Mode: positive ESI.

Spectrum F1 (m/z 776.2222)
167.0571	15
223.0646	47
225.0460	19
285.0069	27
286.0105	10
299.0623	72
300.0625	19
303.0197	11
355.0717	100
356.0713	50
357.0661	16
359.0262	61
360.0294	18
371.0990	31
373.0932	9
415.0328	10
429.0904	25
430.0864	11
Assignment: Likely siloxane background ion. (p = 0.95). Eluted at 810 s.

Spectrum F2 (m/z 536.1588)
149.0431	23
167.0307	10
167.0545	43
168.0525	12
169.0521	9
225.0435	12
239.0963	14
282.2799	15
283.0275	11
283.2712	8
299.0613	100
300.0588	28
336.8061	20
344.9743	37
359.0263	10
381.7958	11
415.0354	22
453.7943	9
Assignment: Likely siloxane background ion. This scan alone may not settle the call. (p = 0.93). Eluted at 870 s.

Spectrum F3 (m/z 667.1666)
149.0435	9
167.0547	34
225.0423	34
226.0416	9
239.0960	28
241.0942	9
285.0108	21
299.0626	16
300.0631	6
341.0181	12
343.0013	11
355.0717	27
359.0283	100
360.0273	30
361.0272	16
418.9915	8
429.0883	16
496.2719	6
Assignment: Likely siloxane background ion. (p = 0.95). Eluted at 756 s.

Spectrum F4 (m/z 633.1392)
123.0800	45	C8H11O+
147.0365	51
211.0989	60
223.0618	64	C11H11O5+
225.0580	100	C7H13O8+
285.0123	46
300.0664	44
301.0596	48
356.0705	60
357.0652	85
362.0263	80
425.2118	52
514.0806	42
631.4768	59
Assignment: Ion C27H30NaO16+, likely [M+Na]+ of C27H30O16; structure open. This ion alone may not settle the call. (p = 0.70). Eluted at 684 s.

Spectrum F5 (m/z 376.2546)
125.0711	6	C6H9N2O+
191.1145	5
192.1013	3	C11H14NO2+
208.1381	7
209.1264	28	C11H17N2O2+
210.1097	4
210.1339	6
218.1261	10	C12H16N3O+
219.1147	5	C12H15N2O2+
275.1753	11	C16H23N2O2+
292.2040	35
293.1892	20
294.1899	8
302.1864	50	C17H24N3O2+ loss of C4H10O
303.1918	5
340.8958	3
358.2540	4
376.2585	100	C21H34N3O3+ (precursor)
Assignment: Ion formula probably C21H34N3O3+. (p = 0.63). Eluted at 250 s.
Structure candidates for C21H33N3O3 [M+H]+, most likely first: CC(C)(C)C(=O)Nc1cc(NC(=O)C(C)(C)C)cc(NC(=O)C(C)(C)C)c1: 0.43; CC(C)CC(=O)Nc1cc(NC(=O)C(C)(C)C)cc(NC(=O)C(C)(C)C)c1: 0.04; none of these: 0.53

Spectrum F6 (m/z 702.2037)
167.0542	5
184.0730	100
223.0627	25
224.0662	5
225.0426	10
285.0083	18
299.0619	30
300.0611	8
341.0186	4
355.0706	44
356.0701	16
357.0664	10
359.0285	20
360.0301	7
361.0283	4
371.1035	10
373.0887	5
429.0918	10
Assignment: Likely siloxane background ion. (p = 0.95). Eluted at 754 s.

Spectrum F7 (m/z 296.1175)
117.9599	6
123.0819	6
165.0084	5
183.0274	15	C12H7S+
209.0234	10
210.0372	100	C13H8NS+ loss of C4H10N2
211.0393	9
212.0347	17
219.1059	5
221.1068	30	C15H13N2+ loss of C2H5NS
253.0802	44	C15H13N2S+ loss of C2H5N
254.0801	12
266.9101	6
279.0928	11	C17H15N2S+ loss of NH3
Assignment: Tentatively c1ccc2c(c1)N=C(N1CCNCC1)c1ccccc1S2 (C17H17N3S, [M+H]+). (p = 0.56). Eluted at 126 s.
Structure candidates for C17H17N3S [M+H]+, most likely first: c1ccc2c(c1)N=C(N1CCNCC1)c1ccccc1S2: 0.56; none of these: 0.44

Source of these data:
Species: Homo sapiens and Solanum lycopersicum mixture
Acquired on: maXis
Material: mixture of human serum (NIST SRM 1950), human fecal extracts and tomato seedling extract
Serum percent: 100
Extract: 70/30 methanol/water, SPE Oasis HLB
Dataset: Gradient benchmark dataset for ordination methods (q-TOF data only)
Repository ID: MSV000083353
